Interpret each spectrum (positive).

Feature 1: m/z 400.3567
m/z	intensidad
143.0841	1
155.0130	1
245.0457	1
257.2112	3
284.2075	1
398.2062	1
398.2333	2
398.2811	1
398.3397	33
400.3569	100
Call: Ion formula C27H46NO+; adduct and structure open. This scan alone may not settle the call. RT 287 s.

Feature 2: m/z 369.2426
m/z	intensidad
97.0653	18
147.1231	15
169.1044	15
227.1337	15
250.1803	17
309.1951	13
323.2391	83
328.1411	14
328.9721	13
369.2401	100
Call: Tentative composition C24H33O3+. This scan alone may not settle the call. RT 288 s.

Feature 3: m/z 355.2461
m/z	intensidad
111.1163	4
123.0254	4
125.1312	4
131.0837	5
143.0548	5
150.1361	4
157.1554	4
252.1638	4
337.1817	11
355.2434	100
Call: Tentative composition C18H36NaO5+. Another ion of the same compound would help confirm this. RT 289 s.

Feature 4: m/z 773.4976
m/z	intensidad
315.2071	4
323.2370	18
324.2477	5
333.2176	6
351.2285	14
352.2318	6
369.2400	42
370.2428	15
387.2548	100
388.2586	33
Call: Ion formula C48H69O8+; adduct and structure open. This scan alone may not settle the call. RT 289 s.

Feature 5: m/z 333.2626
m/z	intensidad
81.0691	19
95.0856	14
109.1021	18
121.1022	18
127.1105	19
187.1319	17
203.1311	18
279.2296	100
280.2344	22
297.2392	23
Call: Ion formula C18H37O5+; adduct and structure open. This scan alone may not settle the call. RT 290 s.

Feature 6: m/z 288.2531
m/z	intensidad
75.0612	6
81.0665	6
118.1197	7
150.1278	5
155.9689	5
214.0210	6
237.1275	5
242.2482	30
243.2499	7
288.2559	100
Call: Candidate ion formulas, none certain: C16H34NO3+ 0.15. Losses from the precursor: CH2O2 to 242.2482. RT 291 s.

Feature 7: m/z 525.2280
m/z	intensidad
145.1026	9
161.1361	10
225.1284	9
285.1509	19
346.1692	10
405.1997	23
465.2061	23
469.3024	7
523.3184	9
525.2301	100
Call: Tentative composition C24H38NaO11+. This scan alone may not settle the call. RT 291 s.

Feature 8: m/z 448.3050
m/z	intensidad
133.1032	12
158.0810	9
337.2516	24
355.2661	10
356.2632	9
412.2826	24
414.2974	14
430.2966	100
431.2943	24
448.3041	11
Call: Likely formula C26H41NO5 ([M+H]+, ion C26H42NO5+). RT 292 s.

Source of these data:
Source: Homo sapiens
Mass spectrometer: maXis impact HD
Preparation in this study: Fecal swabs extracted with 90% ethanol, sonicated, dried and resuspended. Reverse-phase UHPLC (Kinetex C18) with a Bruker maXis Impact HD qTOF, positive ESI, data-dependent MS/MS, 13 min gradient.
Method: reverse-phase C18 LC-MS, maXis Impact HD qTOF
Extract: 90% ethanol-water
Material: stool (fecal swab)
Data set: American Gut Phase 1 - Metabolomics
Repository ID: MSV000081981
